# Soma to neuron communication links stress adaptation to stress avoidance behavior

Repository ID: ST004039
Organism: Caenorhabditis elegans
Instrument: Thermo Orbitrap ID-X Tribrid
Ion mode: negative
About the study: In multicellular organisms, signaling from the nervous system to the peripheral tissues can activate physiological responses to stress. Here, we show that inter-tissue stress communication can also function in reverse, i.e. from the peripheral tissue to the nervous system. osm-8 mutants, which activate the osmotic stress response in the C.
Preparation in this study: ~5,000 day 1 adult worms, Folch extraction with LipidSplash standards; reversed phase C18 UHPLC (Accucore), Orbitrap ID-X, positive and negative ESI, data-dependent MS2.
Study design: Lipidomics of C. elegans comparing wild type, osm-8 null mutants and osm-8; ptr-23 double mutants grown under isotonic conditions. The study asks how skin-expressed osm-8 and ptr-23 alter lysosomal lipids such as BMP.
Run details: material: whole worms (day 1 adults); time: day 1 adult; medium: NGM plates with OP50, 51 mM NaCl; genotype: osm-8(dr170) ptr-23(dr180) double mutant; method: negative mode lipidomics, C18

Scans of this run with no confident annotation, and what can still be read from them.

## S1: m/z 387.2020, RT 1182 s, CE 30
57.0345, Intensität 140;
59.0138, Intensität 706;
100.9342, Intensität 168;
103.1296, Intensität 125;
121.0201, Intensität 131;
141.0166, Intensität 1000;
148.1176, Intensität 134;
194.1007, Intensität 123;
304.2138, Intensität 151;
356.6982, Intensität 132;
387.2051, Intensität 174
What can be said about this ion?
Ion formula probably C19H31O8-. A better scan would help confirm this. Much of the strong signal is not assigned to this ion. The spectrum may be mixed.

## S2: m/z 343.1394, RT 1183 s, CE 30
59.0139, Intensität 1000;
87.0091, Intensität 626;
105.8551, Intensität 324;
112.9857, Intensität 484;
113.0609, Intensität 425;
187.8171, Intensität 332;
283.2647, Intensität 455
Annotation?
Ion formula probably C16H23O8-. A better scan would help confirm this. (p = 0.83) The spectrum may be mixed.
Peaks: 59.0139 C2H3O2-; 87.0091 C3H3O3-; 113.0609 C6H9O2-

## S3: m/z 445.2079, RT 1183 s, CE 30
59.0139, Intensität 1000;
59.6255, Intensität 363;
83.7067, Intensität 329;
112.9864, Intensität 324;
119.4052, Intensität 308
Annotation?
Ion formula probably C21H33O10-. A better scan would help confirm this. Much of the strong signal is not assigned to this ion. The spectrum may be mixed.

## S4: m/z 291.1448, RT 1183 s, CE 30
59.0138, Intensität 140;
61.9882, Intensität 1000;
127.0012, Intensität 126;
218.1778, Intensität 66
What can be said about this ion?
The ion is C13H23O7-. Another ion of the same compound would help confirm this. Much of the strong signal is not assigned to this ion. The spectrum may be mixed.

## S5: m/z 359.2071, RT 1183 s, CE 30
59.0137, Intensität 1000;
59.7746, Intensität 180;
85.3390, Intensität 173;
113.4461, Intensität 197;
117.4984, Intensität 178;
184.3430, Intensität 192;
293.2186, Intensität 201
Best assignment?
The ion is C18H31O7-. A better scan would help confirm this. Much of the strong signal is not assigned to this ion. The spectrum may be mixed.

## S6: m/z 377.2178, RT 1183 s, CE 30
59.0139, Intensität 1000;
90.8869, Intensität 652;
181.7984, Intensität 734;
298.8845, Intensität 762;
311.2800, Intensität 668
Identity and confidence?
Ion formula probably C18H33O8-. A better scan would help confirm this. Much of the strong signal is not assigned to this ion. The spectrum may be mixed.

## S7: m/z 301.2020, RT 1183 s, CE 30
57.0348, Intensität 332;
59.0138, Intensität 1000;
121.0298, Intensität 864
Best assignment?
Ion formula probably C16H29O5-. (p = 0.88) The spectrum may be mixed.
Peaks: 57.0348 C3H5O-; 59.0138 C2H3O2-; 121.0298 C7H5O2- (C9H24O3 lost)

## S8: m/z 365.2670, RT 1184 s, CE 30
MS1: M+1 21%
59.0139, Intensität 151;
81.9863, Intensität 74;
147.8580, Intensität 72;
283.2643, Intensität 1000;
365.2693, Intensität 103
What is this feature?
Ion formula probably C20H38NaO4-. Another ion of the same compound would help confirm this. (p = 0.87).
Peaks: 59.0139 C2H3O2-; 283.2643 C18H35O2- (C2H3NaO2 lost); 365.2693 precursor

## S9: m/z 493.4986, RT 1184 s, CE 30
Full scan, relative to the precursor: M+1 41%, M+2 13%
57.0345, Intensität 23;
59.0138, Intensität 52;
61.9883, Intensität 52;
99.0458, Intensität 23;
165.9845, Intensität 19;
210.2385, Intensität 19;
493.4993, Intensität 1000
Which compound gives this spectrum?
Ion formula probably C33H65O2-. (p = 0.66).
Peaks: 57.0345 C3H5O-; 59.0138 C2H3O2-; 99.0458 C5H7O2-; 493.4993 precursor

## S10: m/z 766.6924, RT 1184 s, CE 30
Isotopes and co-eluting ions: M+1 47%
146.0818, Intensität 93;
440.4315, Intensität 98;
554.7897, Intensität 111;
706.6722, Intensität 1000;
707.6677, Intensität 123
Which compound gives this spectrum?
Probably Cer 45:1;O3, C45H89NO4, as [M+CH3COO]-. (p = 0.71).
Peaks: 146.0818 C6H12NO3-; 706.6722 C45H88NO4- (C2H4O2 lost)

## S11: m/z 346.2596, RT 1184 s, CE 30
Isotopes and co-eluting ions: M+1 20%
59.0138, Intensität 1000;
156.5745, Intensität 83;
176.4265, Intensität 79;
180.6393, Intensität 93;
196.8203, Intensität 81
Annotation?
The ion is C18H36NO5-. A better scan would help confirm this. (p = 0.94).
Peaks: 59.0138 C2H3O2-

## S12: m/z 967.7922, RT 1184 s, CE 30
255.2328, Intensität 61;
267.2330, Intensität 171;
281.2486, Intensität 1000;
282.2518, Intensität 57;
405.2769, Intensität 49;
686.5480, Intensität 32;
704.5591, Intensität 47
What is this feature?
Tentatively CCCCCCC=CCCCCCCCCCC(=O)OC(COC=CCCCCCCCCCCCCCCCCCCCCCC)COP(=O)(O)OCCNC(=O)CCCCCCCCC or a related isomer (C57H110NO8P, [M-H]-). Likely class: Glycerophospholipids. The selected precursor is its M+1 isotope peak. (p = 0.52) The spectrum may be mixed.

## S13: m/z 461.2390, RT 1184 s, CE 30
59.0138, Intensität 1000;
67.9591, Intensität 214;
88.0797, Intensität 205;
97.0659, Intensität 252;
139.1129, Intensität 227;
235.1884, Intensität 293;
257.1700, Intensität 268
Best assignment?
Ion formula probably C22H37O10-. (p = 0.58) The spectrum may be mixed.
Peaks: 59.0138 C2H3O2-; 97.0659 C6H9O-; 139.1129 C9H15O-

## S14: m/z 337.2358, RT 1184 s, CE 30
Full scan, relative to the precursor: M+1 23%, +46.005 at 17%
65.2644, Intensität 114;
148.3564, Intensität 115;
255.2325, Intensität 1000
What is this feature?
Ion formula probably C18H34NaO4-. Another ion of the same compound would help confirm this. (p = 0.71).
Peaks: 255.2325 C16H31O2- (C2H3NaO2 lost)

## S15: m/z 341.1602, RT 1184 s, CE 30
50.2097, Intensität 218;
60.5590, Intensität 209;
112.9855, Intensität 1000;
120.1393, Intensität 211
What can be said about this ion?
Ion formula probably C17H25O7-. A better scan would help confirm this. Much of the strong signal is not assigned to this ion. The spectrum may be mixed.

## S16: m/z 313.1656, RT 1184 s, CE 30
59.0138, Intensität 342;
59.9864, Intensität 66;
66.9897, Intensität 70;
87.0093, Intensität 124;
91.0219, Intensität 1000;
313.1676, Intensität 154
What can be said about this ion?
The ion is C16H25O6-. Another ion of the same compound would help confirm this. Much of the strong signal is not assigned to this ion. The spectrum may be mixed.
